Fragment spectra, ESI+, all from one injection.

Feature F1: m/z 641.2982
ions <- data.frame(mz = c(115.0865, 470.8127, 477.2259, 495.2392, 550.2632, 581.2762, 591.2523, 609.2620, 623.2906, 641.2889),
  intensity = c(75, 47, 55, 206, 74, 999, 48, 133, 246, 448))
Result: C36H41N4O7+; most likely C36H40N4O7 as [M+H]+. No structure assigned. Likely class: Tetrapyrroles and derivatives. This scan alone may not settle the call. It comes off at 5.5 min.

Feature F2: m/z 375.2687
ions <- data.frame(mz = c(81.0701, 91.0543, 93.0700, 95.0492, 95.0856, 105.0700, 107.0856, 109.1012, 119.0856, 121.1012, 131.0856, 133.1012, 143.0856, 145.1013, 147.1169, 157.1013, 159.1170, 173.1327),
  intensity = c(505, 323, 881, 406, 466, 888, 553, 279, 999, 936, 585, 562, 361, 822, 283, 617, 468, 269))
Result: Tentative composition C27H35O+. It comes off at 5.5 min.
Possible structures (probability): 3-hydroxy-10'-apo-alpha-carotenal, CC(C=CC=O)=CC=CC=C(C)C=CC=C(C)C=CC1C(C)=CC(O)CC1(C)C as [M+H-H2O]+, p=0.13; CC(C=CC=O)=CC=CC=C(C)C=CC=C(C)C=CC1C(C)=CC=CC1(C)C as [M+H]+ (in silico), p=0.09; not listed, p=0.78

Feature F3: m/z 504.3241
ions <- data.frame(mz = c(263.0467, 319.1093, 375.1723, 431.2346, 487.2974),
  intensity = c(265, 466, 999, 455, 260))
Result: Tentatively CC(C)(C)c1cc2c(c(C(C)(C)C)c1)OP(=O)(O)Oc1c(cc(C(C)(C)C)cc1C(C)(C)C)C2 (C29H43O4P, [M+NH4]+). It comes off at 5.5 min.
Possible structures for C29H43O4P [M+NH4]+ (probability): CC(C)(C)c1cc2c(c(C(C)(C)C)c1)OP(=O)(O)Oc1c(cc(C(C)(C)C)cc1C(C)(C)C)C2, p=0.63; not listed, p=0.37

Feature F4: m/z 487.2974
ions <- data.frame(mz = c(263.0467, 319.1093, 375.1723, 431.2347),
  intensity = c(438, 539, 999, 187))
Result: Tentatively CC(C)(C)c1cc2c(c(C(C)(C)C)c1)OP(=O)(O)Oc1c(cc(C(C)(C)C)cc1C(C)(C)C)C2 (C29H43O4P, [M+H]+). Likely class: Organic phosphoric acids and derivatives. It comes off at 5.5 min.
Possible structures for C29H43O4P [M+H]+ (probability): CC(C)(C)c1cc2c(c(C(C)(C)C)c1)OP(=O)(O)Oc1c(cc(C(C)(C)C)cc1C(C)(C)C)C2, p=0.54; CC(C)(C)c1ccc2c(C(C)(C)C)c1Cc1c(C(C)(C)C)ccc(c1C(C)(C)C)OP(=O)(O)O2, p=0.04; COP1(=O)Oc2c(cc(C(C)(C)C)cc2C(C)(C)C)-c2cc(C(C)(C)C)cc(C(C)(C)C)c2O1, p=0.04; CC(C)(C)c1cc2c(c(C(C)(C)C)c1)Cc1c(cc(C(C)(C)C)cc1C(C)(C)C)OP(=O)(O)O2, p=0.04; not listed, p=0.34

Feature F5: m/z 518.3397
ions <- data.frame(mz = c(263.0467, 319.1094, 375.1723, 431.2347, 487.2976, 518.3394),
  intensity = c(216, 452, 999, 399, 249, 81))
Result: Candidate ion formulas, none certain: C30H49NO4P+ 0.40. Neutral losses: CH5N to 487.2976. It comes off at 5.5 min.

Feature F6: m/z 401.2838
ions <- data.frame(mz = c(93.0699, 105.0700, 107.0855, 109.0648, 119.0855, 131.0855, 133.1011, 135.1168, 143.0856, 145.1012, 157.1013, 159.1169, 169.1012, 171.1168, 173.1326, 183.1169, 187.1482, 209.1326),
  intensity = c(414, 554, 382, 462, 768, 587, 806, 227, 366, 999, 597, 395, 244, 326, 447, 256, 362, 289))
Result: Candidate ion formulas, none certain: C29H37O+ 0.87. Small ions: 157.1013 C12H13+, 145.1012 C11H13+, 133.1011 C10H13+, 131.0855 C10H11+, 119.0855 C9H11+. It comes off at 5.5 min.

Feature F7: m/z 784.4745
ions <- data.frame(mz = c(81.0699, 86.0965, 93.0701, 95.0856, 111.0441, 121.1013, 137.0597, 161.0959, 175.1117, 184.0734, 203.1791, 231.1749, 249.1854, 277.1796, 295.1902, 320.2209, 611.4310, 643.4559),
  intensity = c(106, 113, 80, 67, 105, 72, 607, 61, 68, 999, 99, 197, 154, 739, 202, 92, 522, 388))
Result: Neutral losses: C2H8NO4P to 643.4559. Small ions: 121.1013 C9H13+, 111.0441 C6H7O2+, 93.0701 C7H9+, 86.0965 C5H12N+, 81.0699 C6H9+. It comes off at 5.6 min.

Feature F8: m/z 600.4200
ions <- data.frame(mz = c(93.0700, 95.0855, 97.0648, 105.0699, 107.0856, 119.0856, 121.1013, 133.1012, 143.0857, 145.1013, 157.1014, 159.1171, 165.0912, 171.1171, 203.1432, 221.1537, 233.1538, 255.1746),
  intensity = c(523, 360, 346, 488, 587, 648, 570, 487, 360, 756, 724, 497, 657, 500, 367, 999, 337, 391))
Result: Small ions: 157.1014 C12H13+, 145.1013 C11H13+, 121.1013 C9H13+, 119.0856 C9H11+, 107.0856 C8H11+. It comes off at 5.6 min.

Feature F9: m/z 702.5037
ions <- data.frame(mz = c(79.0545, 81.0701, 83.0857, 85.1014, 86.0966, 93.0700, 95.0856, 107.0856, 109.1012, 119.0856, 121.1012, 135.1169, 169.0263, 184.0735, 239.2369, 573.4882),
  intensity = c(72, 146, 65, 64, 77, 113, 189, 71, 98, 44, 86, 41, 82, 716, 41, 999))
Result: Small ions: 121.1012 C9H13+, 109.1012 C8H13+, 95.0856 C7H11+, 93.0700 C7H9+, 81.0701 C6H9+. It comes off at 5.6 min.

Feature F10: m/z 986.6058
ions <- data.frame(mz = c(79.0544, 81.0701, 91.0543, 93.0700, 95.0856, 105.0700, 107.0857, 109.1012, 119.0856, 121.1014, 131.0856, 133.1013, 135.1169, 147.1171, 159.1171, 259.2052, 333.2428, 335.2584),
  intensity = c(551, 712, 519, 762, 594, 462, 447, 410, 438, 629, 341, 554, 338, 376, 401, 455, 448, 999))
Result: Small ions: 133.1013 C10H13+, 121.1014 C9H13+, 95.0856 C7H11+, 93.0700 C7H9+, 81.0701 C6H9+. It comes off at 5.6 min.

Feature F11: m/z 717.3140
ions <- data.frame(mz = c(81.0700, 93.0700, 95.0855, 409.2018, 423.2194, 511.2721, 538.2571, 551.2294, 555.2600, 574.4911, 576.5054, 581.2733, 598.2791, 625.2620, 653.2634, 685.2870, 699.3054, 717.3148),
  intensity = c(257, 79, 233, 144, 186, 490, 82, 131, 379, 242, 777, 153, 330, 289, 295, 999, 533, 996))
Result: Tentative composition C38H45N4O10+. It comes off at 5.6 min.
Possible structures for C38H44N4O10 [M+H]+ (probability): COC(=O)CCc1c(CC(=O)OC)c2cc3nc(cc4nc(cc5[nH]c(cc1[nH]2)c(CCC(=O)OC)c5CC(=O)OC)C(C)(O)C4(C)O)C(C)=C3C, p=0.12; COC(=O)CCc1c(CC(=O)OC)c2cc3nc(cc4[nH]c(cc5nc(cc1[nH]2)C(O)(CCC(=O)OC)C5(O)CC(=O)OC)c(C)c4C)C(C)=C3C, p=0.09; not listed, p=0.79

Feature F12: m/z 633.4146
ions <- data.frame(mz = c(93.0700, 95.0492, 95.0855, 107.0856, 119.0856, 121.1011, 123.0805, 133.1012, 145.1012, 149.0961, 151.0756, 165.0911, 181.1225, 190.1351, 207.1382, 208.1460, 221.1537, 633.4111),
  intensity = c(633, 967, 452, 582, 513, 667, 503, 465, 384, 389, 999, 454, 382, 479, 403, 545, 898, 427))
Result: Tentative composition C40H57O6+. This scan alone may not settle the call. It comes off at 5.6 min.

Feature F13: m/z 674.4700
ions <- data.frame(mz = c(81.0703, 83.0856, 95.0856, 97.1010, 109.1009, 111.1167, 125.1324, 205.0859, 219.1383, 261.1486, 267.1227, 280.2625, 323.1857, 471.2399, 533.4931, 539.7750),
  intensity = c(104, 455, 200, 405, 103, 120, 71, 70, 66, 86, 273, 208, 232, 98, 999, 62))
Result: Small ions: 111.1167 C8H15+, 97.1010 C7H13+, 95.0856 C7H11+, 83.0856 C6H11+, 81.0703 C6H9+. It comes off at 5.6 min.

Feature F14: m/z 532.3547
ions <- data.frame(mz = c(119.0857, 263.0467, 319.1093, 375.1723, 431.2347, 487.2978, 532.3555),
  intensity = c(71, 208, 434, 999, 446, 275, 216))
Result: Candidate ion formulas, none certain: C31H51NO4P+ 0.27. Neutral losses: C2H7N to 487.2978. Small ions: 119.0857 C9H11+. It comes off at 5.6 min.

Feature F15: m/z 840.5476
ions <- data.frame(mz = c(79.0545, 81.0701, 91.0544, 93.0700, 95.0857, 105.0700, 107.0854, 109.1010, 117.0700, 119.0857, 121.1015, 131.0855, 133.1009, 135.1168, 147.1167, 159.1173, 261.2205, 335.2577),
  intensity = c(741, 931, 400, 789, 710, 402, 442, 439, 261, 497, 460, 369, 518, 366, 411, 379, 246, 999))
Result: Tentative composition C45H78NO13+. This ion alone may not settle the call. It comes off at 5.6 min.

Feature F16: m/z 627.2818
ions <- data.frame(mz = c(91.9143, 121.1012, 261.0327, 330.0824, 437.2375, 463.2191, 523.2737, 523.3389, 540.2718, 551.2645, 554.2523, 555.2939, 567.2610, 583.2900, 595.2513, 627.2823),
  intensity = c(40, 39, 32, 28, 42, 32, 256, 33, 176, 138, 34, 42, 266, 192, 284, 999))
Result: C35H39N4O7+; most likely C35H38N4O7 as [M+H]+. No structure assigned. Likely class: Tetrapyrroles and derivatives. It comes off at 5.6 min.
Possible structures for C35H38N4O7 [M+H]+ (probability): CCC1c2cc3[nH]c4c(c3C)C(=O)C(O)(C(=O)OC)c4c3nc(cc4[nH]c(cc(n2)C1C)c(C(C)=O)c4C)C(C)C3CCC(=O)O, p=0.38; not listed, p=0.62

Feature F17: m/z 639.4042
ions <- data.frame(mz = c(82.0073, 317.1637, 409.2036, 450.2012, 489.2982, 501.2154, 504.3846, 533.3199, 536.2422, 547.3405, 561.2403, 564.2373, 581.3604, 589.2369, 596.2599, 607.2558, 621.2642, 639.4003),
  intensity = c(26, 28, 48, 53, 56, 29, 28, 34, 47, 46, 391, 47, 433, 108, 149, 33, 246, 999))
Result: Tentative composition C40H56NaO5+. This ion alone may not settle the call. It comes off at 5.7 min.

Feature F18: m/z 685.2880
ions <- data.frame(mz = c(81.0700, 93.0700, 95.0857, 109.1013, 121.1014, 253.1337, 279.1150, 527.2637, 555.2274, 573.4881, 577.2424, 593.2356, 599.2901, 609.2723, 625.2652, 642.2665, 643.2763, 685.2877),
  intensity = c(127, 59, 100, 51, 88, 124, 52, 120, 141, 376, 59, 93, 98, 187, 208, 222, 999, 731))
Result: C37H41N4O9+; most likely C37H40N4O9 as [M+H]+. No structure assigned. This scan alone may not settle the call. It comes off at 5.7 min.

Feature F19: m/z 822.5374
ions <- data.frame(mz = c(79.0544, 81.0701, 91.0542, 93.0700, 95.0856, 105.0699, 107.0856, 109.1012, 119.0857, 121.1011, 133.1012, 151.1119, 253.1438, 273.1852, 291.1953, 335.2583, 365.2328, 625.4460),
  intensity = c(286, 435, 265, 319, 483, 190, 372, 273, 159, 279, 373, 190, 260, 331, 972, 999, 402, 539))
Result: C45H76NO12+; most likely C45H72O12 as [M+NH4]+. No structure assigned. It comes off at 5.7 min.

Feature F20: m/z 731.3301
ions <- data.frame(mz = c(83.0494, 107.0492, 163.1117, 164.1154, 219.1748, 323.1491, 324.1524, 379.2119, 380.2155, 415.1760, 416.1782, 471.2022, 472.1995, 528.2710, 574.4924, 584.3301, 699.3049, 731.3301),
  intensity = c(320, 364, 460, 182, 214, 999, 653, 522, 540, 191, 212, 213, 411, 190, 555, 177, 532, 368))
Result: Neutral losses: CH4O to 699.3049. Small ions: 163.1117 C11H15O+, 107.0492 C7H7O+, 83.0494 C5H7O+. It comes off at 5.7 min.

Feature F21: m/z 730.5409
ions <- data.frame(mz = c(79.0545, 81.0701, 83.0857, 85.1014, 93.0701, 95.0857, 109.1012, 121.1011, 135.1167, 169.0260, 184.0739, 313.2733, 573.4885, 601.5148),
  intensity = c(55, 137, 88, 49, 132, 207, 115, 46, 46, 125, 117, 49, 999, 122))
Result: Tentative composition C40H77NO8P+. It comes off at 5.8 min.

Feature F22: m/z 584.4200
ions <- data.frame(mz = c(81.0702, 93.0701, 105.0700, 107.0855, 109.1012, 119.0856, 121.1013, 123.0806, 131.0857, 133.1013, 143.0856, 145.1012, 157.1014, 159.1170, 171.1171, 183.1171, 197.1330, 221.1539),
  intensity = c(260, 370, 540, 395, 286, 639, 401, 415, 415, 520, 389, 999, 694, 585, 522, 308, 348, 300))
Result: Small ions: 159.1170 C12H15+, 157.1014 C12H13+, 145.1012 C11H13+, 119.0856 C9H11+, 105.0700 C8H9+. It comes off at 5.8 min.

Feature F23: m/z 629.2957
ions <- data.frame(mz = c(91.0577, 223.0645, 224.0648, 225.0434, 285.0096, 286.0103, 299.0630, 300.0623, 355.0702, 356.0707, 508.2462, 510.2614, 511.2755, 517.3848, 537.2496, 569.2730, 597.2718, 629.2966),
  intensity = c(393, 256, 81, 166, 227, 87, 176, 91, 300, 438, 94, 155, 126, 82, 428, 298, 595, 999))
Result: C35H41N4O7+; most likely C35H40N4O7 as [M+H]+. No structure assigned. This scan alone may not settle the call. It comes off at 5.8 min.
Possible structures for C35H40N4O7 [M+H]+ (probability): CCc1c(C)c2[nH]c1=Cc1[nH]c(c(C(=O)OC)c1C)C(C(=O)C(=O)OC)=C1NC(=Cc3[nH]c(c(C)c3C)C=2)C(C)C1CCC(=O)O (in silico), p=0.09; COC(=O)CCC1c2nc(cc3[nH]c(cc4nc(cc5[nH]c(c2C(=O)C(=O)OC)c(C(=O)OC)c5C)C(C)C4C)c(C)c3C)C1C, p=0.07; CCC1c2cc3[nH]c(c(CC(=O)OC)c4nc(cc5[nH]c(cc(n2)C1C)c(C(C)=O)c5C)C(C)C4CCC(=O)O)c(C(=O)O)c3C, p=0.04; not listed, p=0.80

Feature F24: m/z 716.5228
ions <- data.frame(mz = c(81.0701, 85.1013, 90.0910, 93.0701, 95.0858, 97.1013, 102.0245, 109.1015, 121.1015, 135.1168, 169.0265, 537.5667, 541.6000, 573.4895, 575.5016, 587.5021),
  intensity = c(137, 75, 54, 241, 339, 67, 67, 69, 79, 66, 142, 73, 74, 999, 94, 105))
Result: C39H75NO8P+; most likely C39H71O8P as [M+NH4]+. No structure assigned. Likely class: Glycerophospholipids. It comes off at 5.8 min.
Possible structures for C39H71O8P [M+NH4]+ (probability): CCC=CCC=CCC=CCCCCCCCC(=O)OC(COC(=O)CCCCCCCCCCCCCCC)COP(=O)(O)OCC, p=0.30; CCC=CCC=CCC=CCCCCCCCCCC(=O)OC(COC(=O)CCCCCCCCCCCCC)COP(=O)(O)OCC, p=0.05; CCC=CCC=CCC=CCCCCCCCC(=O)OCC(COP(=O)(O)OCC)OC(=O)CCCCCCCCCCCCCCC (in silico), p=0.04; not listed, p=0.61

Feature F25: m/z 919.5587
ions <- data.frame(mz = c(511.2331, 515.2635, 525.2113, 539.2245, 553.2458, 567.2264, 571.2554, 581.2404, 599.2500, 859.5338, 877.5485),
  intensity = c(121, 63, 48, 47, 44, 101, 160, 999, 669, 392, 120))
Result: Tentative composition C55H75N4O8+. It comes off at 5.8 min.

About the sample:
Source: Cucumis melo (melon)
Instrument: Q Exactive
Material: leaves
Treatment: untreated control
Time: 5 days
Data set: bacterized leaves
